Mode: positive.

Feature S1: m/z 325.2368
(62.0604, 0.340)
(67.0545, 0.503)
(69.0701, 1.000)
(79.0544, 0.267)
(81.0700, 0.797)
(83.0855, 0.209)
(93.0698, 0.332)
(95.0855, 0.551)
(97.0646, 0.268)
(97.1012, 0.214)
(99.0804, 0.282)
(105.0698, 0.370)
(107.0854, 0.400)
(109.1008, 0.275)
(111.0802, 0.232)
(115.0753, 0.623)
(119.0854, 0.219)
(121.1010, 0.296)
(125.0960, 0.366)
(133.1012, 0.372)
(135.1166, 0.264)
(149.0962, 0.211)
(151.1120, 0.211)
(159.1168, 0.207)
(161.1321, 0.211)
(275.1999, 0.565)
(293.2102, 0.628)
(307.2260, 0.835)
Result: C19H33O4+; most likely C19H32O4 as [M+H]+. No structure assigned. Confidence 0.78. RT 5.0 min.
Peak assignments: 67.0545: C5H7+; 69.0701: C5H9+; 79.0544: C6H7+; 81.0700: C6H9+; 83.0855: C6H11+; 93.0698: C7H9+; 95.0855: C7H11+; 97.0646: C6H9O+; 97.1012: C7H13+; 99.0804: C6H11O+; 105.0698: C8H9+; 107.0854: C8H11+; 109.1008: C8H13+; 111.0802: C7H11O+; 115.0753: C6H11O2+; 119.0854: C9H11+; 121.1010: C9H13+; 125.0960: C8H13O+; 133.1012: C10H13+ (C9H20O4 lost); 135.1166: C10H15+ (C9H18O4 lost); 149.0962: C10H13O+ (C9H20O3 lost); 151.1120: C10H15O+ (C9H18O3 lost); 159.1168: C12H15+ (C7H18O4 lost); 161.1321: C12H17+ (C7H16O4 lost); 275.1999: C18H27O2+ (CH6O2 lost); 293.2102: C18H29O3+ (CH4O lost); 307.2260: C19H31O3+ (H2O lost)

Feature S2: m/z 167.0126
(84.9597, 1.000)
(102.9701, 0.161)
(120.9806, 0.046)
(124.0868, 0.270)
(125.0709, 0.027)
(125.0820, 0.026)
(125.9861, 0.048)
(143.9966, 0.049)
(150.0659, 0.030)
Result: Reads as calcium adduct ion (CaC5H7N2O2+). Confidence 0.89. RT 5.0 min.

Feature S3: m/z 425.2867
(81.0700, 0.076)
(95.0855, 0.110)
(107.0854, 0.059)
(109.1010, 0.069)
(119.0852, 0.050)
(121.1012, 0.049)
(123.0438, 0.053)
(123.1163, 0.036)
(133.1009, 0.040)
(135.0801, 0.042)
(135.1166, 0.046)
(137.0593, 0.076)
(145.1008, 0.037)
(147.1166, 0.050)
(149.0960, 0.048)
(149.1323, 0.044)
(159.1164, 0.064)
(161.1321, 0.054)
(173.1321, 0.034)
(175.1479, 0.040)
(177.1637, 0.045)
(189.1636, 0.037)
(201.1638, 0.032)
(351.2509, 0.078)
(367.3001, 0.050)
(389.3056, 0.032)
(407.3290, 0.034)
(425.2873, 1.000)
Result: Best ion formula, uncertain: C22H42NaO6+. Another ion of the same compound would help confirm this. Confidence 0.68. RT 5.0 min.
Peak assignments: 81.0700: C6H9+; 95.0855: C7H11+; 107.0854: C8H11+; 109.1010: C8H13+; 119.0852: C9H11+; 121.1012: C9H13+; 123.0438: C7H7O2+; 123.1163: C9H15+; 133.1009: C10H13+; 135.0801: C9H11O+; 135.1166: C10H15+; 137.0593: C8H9O2+; 145.1008: C11H13+; 147.1166: C11H15+; 149.0960: C10H13O+; 149.1323: C11H17+; 159.1164: C12H15+; 161.1321: C12H17+; 173.1321: C13H17+; 175.1479: C13H19+; 177.1637: C13H21+; 189.1636: C14H21+; 201.1638: C15H21+; 425.2873: C22H42NaO6+ (precursor)

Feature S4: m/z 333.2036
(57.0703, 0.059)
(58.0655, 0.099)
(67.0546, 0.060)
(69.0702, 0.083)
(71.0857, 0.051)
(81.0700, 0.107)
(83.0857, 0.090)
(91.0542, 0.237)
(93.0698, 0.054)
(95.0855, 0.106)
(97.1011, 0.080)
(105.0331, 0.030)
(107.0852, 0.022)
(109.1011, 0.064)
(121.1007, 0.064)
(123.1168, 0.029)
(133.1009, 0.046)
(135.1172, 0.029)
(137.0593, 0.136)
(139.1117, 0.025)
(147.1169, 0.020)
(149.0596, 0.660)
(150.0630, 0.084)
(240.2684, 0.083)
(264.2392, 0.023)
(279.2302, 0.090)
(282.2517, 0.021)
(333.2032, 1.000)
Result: Best ion formula, uncertain: C18H30NaO4+. Confidence 0.58. RT 5.0 min.
Peak assignments: 57.0703: C4H9+; 67.0546: C5H7+; 69.0702: C5H9+; 71.0857: C5H11+; 81.0700: C6H9+; 83.0857: C6H11+; 91.0542: C7H7+; 93.0698: C7H9+; 95.0855: C7H11+; 97.1011: C7H13+; 105.0331: C7H5O+; 109.1011: C8H13+; 121.1007: C9H13+; 123.1168: C9H15+; 133.1009: C10H13+; 135.1172: C10H15+ (C8H15NaO4 lost); 137.0593: C8H9O2+ (C10H21NaO2 lost); 149.0596: C9H9O2+ (C9H21NaO2 lost); 333.2032: C18H30NaO4+ (precursor)

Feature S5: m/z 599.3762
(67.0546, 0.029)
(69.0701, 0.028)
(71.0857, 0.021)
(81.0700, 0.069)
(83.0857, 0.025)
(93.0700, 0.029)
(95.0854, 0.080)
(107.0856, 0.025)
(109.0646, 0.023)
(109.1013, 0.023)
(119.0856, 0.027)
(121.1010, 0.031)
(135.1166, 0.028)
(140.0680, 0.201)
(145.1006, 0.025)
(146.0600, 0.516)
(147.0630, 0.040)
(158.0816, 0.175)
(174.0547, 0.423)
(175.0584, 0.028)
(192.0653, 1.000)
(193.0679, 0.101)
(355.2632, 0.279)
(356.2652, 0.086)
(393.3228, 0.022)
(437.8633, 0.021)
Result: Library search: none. Formula: undetermined. By mass alone: 158.0816 C7H12NO3+, 95.0854 C7H11+, 81.0700 C6H9+. RT 5.0 min.

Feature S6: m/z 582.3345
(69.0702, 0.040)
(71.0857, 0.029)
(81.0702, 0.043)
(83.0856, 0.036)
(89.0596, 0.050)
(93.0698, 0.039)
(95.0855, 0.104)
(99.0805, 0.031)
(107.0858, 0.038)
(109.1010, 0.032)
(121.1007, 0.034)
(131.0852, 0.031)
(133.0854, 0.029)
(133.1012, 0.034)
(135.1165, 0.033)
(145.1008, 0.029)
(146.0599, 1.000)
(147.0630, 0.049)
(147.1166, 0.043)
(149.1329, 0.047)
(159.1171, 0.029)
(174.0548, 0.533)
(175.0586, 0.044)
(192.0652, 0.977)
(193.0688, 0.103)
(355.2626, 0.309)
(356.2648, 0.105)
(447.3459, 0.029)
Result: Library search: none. Formula: undetermined. By mass alone: 95.0855 C7H11+, 89.0596 C4H9O2+. RT 5.0 min.

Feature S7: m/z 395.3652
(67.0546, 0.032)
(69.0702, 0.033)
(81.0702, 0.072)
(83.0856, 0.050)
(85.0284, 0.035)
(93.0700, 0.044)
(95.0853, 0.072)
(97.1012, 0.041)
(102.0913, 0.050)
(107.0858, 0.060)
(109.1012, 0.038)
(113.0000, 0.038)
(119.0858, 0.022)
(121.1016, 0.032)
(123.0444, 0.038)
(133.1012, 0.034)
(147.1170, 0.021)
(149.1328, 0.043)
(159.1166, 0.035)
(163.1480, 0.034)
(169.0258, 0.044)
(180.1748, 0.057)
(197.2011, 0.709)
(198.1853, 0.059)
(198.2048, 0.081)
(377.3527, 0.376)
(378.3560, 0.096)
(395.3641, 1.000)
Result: Best ion formula, uncertain: C24H47N2O2+. Confidence 0.78. RT 5.0 min.
Possible structures for C24H46N2O2 [M+H]+ (probability): 0.34 1,14-diazacyclohexacosane-2,15-dione, O=C1CCCCCCCCCCCNC(=O)CCCCCCCCCCCN1; 0.66 not listed
Peak assignments: 67.0546: C5H7+; 69.0702: C5H9+; 81.0702: C6H9+; 83.0856: C6H11+; 85.0284: C4H5O2+; 93.0700: C7H9+; 95.0853: C7H11+; 97.1012: C7H13+; 102.0913: C5H12NO+; 107.0858: C8H11+; 109.1012: C8H13+; 121.1016: C9H13+; 123.0444: C7H7O2+; 133.1012: C10H13+; 149.1328: C11H17+; 159.1166: C12H15+; 163.1480: C12H19+; 180.1748: C12H22N+; 197.2011: C12H25N2+ (C12H22O2 lost); 198.1853: C12H24NO+ (C12H23NO lost); 377.3527: C24H45N2O+ (H2O lost); 395.3641: C24H47N2O2+ (precursor)

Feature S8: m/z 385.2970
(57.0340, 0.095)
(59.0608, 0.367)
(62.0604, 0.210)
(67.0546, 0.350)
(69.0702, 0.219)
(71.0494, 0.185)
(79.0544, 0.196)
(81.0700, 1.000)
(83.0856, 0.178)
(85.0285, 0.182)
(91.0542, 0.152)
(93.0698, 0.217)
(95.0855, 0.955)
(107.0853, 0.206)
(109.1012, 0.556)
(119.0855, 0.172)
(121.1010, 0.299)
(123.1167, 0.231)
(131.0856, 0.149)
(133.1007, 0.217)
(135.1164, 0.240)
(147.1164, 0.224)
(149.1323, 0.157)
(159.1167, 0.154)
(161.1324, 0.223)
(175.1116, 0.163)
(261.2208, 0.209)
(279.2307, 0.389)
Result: Best ion formula, uncertain: C22H41O5+. Confidence 0.53. RT 5.0 min.
Peak assignments: 57.0340: C3H5O+; 67.0546: C5H7+; 69.0702: C5H9+; 71.0494: C4H7O+; 79.0544: C6H7+; 81.0700: C6H9+; 83.0856: C6H11+; 85.0285: C4H5O2+; 91.0542: C7H7+; 93.0698: C7H9+; 95.0855: C7H11+; 107.0853: C8H11+; 109.1012: C8H13+; 119.0855: C9H11+; 121.1010: C9H13+; 123.1167: C9H15+; 131.0856: C10H11+; 133.1007: C10H13+; 135.1164: C10H15+; 147.1164: C11H15+; 149.1323: C11H17+; 159.1167: C12H15+; 161.1324: C12H17+; 175.1116: C12H15O+; 279.2307: C18H31O2+ (C4H10O3 lost)

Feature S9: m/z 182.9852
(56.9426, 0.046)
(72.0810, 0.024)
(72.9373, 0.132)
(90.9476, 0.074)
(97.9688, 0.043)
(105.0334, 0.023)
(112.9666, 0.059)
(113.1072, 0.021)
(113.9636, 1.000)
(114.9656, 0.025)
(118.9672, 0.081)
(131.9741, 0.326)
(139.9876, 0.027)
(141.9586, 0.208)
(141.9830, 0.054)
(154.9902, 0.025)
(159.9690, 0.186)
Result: Reads as inorganic or metal-containing ion. Confidence 0.80. RT 5.0 min.

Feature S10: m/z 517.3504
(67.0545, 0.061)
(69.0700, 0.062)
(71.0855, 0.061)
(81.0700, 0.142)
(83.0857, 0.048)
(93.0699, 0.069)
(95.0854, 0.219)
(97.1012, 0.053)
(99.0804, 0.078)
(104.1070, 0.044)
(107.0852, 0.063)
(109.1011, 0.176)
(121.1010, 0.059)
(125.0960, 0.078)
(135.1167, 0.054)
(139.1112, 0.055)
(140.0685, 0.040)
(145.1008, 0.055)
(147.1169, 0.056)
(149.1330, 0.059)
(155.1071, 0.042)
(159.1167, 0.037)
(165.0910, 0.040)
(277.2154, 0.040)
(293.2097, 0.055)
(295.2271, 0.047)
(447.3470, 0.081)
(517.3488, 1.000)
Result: Best ion formula, uncertain: C31H49O6+. This scan alone may not settle the call. Confidence 0.83. RT 5.0 min.
Peak assignments: 67.0545: C5H7+; 69.0700: C5H9+; 71.0855: C5H11+; 81.0700: C6H9+; 83.0857: C6H11+; 93.0699: C7H9+; 95.0854: C7H11+; 97.1012: C7H13+; 99.0804: C6H11O+; 107.0852: C8H11+; 109.1011: C8H13+; 121.1010: C9H13+; 125.0960: C8H13O+; 135.1167: C10H15+; 139.1112: C9H15O+; 145.1008: C11H13+; 147.1169: C11H15+; 149.1330: C11H17+; 155.1071: C9H15O2+; 159.1167: C12H15+; 165.0910: C10H13O2+; 277.2154: C18H29O2+; 293.2097: C18H29O3+; 295.2271: C18H31O3+; 447.3470: C28H47O4+ (C3H2O2 lost); 517.3488: C31H49O6+ (precursor)

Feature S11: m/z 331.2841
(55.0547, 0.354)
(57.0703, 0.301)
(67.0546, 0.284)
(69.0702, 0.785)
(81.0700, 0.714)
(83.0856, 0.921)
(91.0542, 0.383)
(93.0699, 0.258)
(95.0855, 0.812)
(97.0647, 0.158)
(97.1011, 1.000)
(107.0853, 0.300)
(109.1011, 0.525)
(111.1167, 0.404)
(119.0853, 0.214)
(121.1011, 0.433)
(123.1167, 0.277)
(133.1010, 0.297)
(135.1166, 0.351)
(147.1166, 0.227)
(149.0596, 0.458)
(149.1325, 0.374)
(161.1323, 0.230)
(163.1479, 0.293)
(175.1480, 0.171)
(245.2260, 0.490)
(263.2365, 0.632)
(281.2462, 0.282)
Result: [M+H]+ of C19H38O4; a weak lead is methyl 10,18-dihydroxyoctadecanoate, COC(=O)CCCCCCCCC(O)CCCCCCCCO or something close to it. Confidence 0.51. RT 5.1 min.
Possible structures for C19H38O4 [M+H]+ (probability): 0.18 methyl 9,18-dihydroxyoctadecanoate, COC(=O)CCCCCCCC(O)CCCCCCCCCO; 0.16 methyl 10,18-dihydroxyoctadecanoate, COC(=O)CCCCCCCCC(O)CCCCCCCCO; 0.04 methyl 9,10-dihydroxyoctadecanoate, CCCCCCCCC(O)C(O)CCCCCCCC(=O)OC; 0.62 not listed
Peak assignments: 55.0547: C4H7+; 57.0703: C4H9+; 67.0546: C5H7+; 69.0702: C5H9+; 81.0700: C6H9+; 83.0856: C6H11+; 91.0542: C7H7+; 93.0699: C7H9+; 95.0855: C7H11+; 97.0647: C6H9O+; 97.1011: C7H13+; 107.0853: C8H11+; 109.1011: C8H13+; 111.1167: C8H15+; 119.0853: C9H11+; 121.1011: C9H13+; 123.1167: C9H15+; 133.1010: C10H13+ (C9H26O4 lost); 135.1166: C10H15+ (C9H24O4 lost); 147.1166: C11H15+ (C8H24O4 lost); 149.1325: C11H17+ (C8H22O4 lost); 161.1323: C12H17+ (C7H22O4 lost); 163.1479: C12H19+ (C7H20O4 lost); 175.1480: C13H19+ (C6H20O4 lost); 245.2260: C18H29+ (CH10O4 lost); 263.2365: C18H31O+ (CH8O3 lost); 281.2462: C18H33O2+ (CH6O2 lost)

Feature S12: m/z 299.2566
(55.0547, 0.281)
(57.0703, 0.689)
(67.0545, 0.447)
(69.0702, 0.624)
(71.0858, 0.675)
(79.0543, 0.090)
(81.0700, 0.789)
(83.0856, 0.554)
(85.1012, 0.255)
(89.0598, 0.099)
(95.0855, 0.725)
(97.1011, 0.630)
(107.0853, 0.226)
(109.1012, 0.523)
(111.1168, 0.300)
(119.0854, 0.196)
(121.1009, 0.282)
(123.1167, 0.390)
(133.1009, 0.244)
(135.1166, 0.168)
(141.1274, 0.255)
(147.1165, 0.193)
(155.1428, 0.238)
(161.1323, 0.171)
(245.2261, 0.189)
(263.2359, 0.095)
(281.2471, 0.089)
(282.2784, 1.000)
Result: C18H35O3+; most likely C18H34O3 as [M+H]+. No structure assigned. Confidence 0.74. RT 5.1 min.
Possible structures for C18H34O3 [M+H]+ (probability): 0.08 FA 18:1+1O, CCCCCCCCC1OC1CCCCCCCC(=O)O; 0.92 not listed
Peak assignments: 55.0547: C4H7+; 57.0703: C4H9+; 67.0545: C5H7+; 69.0702: C5H9+; 71.0858: C5H11+; 79.0543: C6H7+; 81.0700: C6H9+; 83.0856: C6H11+; 85.1012: C6H13+; 95.0855: C7H11+; 97.1011: C7H13+; 107.0853: C8H11+ (C10H24O3 lost); 109.1012: C8H13+ (C10H22O3 lost); 111.1168: C8H15+ (C10H20O3 lost); 119.0854: C9H11+ (C9H24O3 lost); 121.1009: C9H13+ (C9H22O3 lost); 123.1167: C9H15+ (C9H20O3 lost); 133.1009: C10H13+ (C8H22O3 lost); 135.1166: C10H15+ (C8H20O3 lost); 141.1274: C9H17O+ (C9H18O2 lost); 147.1165: C11H15+ (C7H20O3 lost); 155.1428: C10H19O+ (C8H16O2 lost); 161.1323: C12H17+ (C6H18O3 lost); 245.2261: C18H29+ (3 H2O lost); 263.2359: C18H31O+ (2 H2O lost); 281.2471: C18H33O2+ (H2O lost)

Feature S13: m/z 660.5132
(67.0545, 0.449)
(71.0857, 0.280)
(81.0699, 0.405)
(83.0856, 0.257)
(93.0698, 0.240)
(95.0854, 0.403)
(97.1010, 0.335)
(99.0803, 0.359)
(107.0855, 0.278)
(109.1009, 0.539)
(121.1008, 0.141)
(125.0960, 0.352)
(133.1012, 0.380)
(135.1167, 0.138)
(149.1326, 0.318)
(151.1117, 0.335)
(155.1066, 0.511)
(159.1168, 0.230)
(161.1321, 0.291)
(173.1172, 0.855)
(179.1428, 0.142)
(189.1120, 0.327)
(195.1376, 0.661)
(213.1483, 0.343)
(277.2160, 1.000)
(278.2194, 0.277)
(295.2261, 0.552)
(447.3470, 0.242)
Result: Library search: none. Formula: undetermined. By mass alone: 161.1321 C12H17+, 159.1168 C12H15+, 149.1326 C11H17+, 135.1167 C10H15+, 133.1012 C10H13+, 121.1008 C9H13+, 109.1009 C8H13+, 107.0855 C8H11+, 97.1010 C7H13+, 95.0854 C7H11+, 93.0698 C7H9+, 83.0856 C6H11+, 81.0699 C6H9+, 71.0857 C5H11+, 67.0545 C5H7+. RT 5.1 min.

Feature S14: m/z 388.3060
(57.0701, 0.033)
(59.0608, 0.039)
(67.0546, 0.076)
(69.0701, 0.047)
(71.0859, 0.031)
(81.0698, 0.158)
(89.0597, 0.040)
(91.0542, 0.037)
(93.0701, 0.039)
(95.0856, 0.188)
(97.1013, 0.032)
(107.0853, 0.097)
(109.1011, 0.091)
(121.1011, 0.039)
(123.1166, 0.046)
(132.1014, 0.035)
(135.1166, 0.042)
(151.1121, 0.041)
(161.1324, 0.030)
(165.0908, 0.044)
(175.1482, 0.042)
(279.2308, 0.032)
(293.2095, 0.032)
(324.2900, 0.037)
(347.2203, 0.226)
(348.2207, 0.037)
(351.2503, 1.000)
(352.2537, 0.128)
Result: Best ion formula, uncertain: C21H42NO5+. Another ion of the same compound would help confirm this. Much of the strong signal is not assigned to this ion. RT 5.1 min.

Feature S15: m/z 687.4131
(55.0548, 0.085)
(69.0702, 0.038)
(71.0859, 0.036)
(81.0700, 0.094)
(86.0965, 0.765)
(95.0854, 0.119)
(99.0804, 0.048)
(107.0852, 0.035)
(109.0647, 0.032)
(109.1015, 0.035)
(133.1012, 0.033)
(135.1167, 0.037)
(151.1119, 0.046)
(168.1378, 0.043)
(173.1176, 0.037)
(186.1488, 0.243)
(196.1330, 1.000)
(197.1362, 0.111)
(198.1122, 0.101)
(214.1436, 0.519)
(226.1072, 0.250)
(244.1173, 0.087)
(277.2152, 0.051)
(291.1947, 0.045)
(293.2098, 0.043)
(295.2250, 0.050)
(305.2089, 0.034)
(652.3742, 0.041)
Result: C33H59N4O11+; most likely C33H55N3O11 as [M+NH4]+. No structure assigned. Class: Peptidomimetics. Confidence 0.89. RT 5.1 min.
Possible structures for C33H55N3O11 [M+NH4]+ (probability): 0.20 CC(C)C1OC(=O)C(C(C)C)N(C)C(=O)C(C(C)C)OC(=O)C(C(C)C(=O)O)N(C)C(=O)C(C(C)C)OC(=O)C(C(C)C)N(C)C1=O (in silico); 0.03 CC(C)C1OC(=O)C(C(C)C)N(C)C(=O)C(C(C)C)OC(=O)C(C(C)C)N(C)C(=O)C(C(C)C(=O)O)OC(=O)C(C(C)C)N(C)C1=O (in silico); 0.77 not listed
Peak assignments: 55.0548: C4H7+; 81.0700: C6H9+; 86.0965: C5H12N+; 95.0854: C7H11+; 99.0804: C6H11O+; 151.1119: C10H15O+; 168.1378: C10H18NO+; 186.1488: C10H20NO2+; 196.1330: C11H18NO2+; 198.1122: C10H16NO3+; 214.1436: C11H20NO3+; 226.1072: C11H16NO4+; 244.1173: C11H18NO5+; 277.2152: C18H29O2+; 291.1947: C18H27O3+; 293.2098: C18H29O3+

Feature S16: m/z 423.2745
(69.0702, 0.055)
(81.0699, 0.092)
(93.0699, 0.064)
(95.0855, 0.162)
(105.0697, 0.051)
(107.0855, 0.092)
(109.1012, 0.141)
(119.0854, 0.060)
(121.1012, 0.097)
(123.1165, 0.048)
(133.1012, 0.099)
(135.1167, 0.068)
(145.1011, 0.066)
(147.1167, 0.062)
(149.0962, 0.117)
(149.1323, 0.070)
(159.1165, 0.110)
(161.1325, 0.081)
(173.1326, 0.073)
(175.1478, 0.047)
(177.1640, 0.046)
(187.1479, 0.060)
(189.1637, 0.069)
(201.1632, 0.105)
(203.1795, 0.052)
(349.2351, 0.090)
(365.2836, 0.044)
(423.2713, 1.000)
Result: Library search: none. Ranked ion formulas (unconfirmed): C24H39O6+ (score 0.58, explains 100%). Under C24H39O6+: peaks explained: 349.2351 C21H33O4+, 203.1795 C15H23+, 201.1632 C15H21+, 189.1637 C14H21+, 187.1479 C14H19+, 177.1640 C13H21+, 175.1478 C13H19+, 173.1326 C13H17+, 161.1325 C12H17+, 159.1165 C12H15+, 149.1323 C11H17+, 149.0962 C10H13O+, 147.1167 C11H15+, 145.1011 C11H13+, 135.1167 C10H15+, 133.1012 C10H13+, 123.1165 C9H15+, 121.1012 C9H13+, 119.0854 C9H11+, 109.1012 C8H13+, 107.0855 C8H11+, 105.0697 C8H9+, 95.0855 C7H11+, 93.0699 C7H9+, 81.0699 C6H9+, 69.0702 C5H9+. RT 5.1 min.

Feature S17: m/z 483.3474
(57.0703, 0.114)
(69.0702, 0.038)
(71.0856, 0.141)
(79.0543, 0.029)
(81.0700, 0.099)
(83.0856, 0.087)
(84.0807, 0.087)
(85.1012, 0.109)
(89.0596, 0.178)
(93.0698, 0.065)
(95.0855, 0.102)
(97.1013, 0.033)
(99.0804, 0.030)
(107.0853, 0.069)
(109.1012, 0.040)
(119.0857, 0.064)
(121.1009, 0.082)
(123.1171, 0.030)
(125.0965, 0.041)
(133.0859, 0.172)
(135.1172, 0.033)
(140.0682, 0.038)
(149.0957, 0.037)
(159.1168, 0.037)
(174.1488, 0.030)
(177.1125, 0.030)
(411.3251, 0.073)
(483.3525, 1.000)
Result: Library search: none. Formula: undetermined. By mass alone: 159.1168 C12H15+, 135.1172 C10H15+, 125.0965 C8H13O+, 123.1171 C9H15+, 121.1009 C9H13+, 119.0857 C9H11+, 109.1012 C8H13+, 107.0853 C8H11+, 97.1013 C7H13+, 95.0855 C7H11+, 93.0698 C7H9+, 89.0596 C4H9O2+, 85.1012 C6H13+, 84.0807 C5H10N+, 83.0856 C6H11+, 81.0700 C6H9+, 79.0543 C6H7+, 71.0856 C5H11+, 69.0702 C5H9+, 57.0703 C4H9+. Commonly read as 89.0596 (polyethylene glycol unit), 84.0807 (lysine or pipecolate immonium), though other structures fit. RT 5.1 min.

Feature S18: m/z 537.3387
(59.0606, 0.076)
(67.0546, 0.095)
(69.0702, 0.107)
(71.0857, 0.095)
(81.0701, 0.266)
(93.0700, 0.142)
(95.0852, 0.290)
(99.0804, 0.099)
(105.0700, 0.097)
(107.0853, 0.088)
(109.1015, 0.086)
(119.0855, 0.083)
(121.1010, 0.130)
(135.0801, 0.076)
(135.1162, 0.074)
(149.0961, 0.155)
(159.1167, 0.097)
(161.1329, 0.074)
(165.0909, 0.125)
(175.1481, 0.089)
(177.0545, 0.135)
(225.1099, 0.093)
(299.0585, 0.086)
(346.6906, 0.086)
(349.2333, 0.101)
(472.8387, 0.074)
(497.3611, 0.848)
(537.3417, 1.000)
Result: Best ion formula, uncertain: C28H50NaO8+. This scan alone may not settle the call. Confidence 0.69. RT 5.1 min.
Peak assignments: 67.0546: C5H7+; 69.0702: C5H9+; 71.0857: C5H11+; 81.0701: C6H9+; 93.0700: C7H9+; 95.0852: C7H11+; 99.0804: C6H11O+; 105.0700: C8H9+; 107.0853: C8H11+; 109.1015: C8H13+; 119.0855: C9H11+; 121.1010: C9H13+; 135.0801: C9H11O+; 135.1162: C10H15+; 149.0961: C10H13O+; 159.1167: C12H15+; 161.1329: C12H17+; 165.0909: C10H13O2+; 175.1481: C13H19+; 177.0545: C10H9O3+; 225.1099: C10H18NaO4+; 349.2333: C19H34NaO4+ (C9H16O4 lost); 537.3417: C28H50NaO8+ (precursor)

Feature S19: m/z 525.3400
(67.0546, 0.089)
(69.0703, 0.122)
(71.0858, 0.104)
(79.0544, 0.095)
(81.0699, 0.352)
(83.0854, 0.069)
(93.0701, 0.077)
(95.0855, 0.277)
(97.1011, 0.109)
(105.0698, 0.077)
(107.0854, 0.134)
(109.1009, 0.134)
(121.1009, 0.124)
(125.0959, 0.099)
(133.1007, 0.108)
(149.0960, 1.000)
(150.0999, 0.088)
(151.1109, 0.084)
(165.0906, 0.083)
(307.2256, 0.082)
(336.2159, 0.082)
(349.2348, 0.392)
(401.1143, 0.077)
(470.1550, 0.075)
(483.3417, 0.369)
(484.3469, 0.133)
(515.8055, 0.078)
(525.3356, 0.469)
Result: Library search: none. Formula: undetermined. By mass alone: 133.1007 C10H13+, 121.1009 C9H13+, 109.1009 C8H13+, 107.0854 C8H11+, 105.0698 C8H9+, 97.1011 C7H13+, 95.0855 C7H11+, 93.0701 C7H9+, 83.0854 C6H11+, 81.0699 C6H9+, 79.0544 C6H7+, 71.0858 C5H11+, 69.0703 C5H9+, 67.0546 C5H7+. RT 5.1 min.

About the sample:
Source: Mus musculus
Instrument: Q Exactive
Sample metadata: strain: C57BL/6N; method: C18 UHPLC, Q Exactive, positive mode; material: feces
Data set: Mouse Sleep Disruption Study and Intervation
